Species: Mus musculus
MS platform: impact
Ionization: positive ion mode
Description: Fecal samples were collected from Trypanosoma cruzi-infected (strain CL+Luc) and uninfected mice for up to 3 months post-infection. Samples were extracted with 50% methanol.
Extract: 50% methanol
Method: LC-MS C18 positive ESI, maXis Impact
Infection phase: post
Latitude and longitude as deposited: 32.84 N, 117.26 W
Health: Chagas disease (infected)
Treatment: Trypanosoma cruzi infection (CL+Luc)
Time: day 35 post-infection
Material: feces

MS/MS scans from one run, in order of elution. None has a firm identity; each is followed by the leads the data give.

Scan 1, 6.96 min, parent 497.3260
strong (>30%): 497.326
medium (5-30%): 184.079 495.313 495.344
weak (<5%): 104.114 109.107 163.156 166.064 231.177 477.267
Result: Ion formula probably C29H46NaO5+. A better scan would help confirm this.

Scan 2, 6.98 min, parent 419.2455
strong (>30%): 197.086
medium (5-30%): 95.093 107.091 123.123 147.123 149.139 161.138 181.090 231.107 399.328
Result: Ion formula probably C24H35O6+. A better scan would help confirm this. Much of the strong signal is not assigned to this ion.

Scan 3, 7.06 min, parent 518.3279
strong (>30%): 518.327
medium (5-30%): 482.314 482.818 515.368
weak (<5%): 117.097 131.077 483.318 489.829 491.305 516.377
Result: Ion formula probably C26H49NO7P+. A better scan would help confirm this.
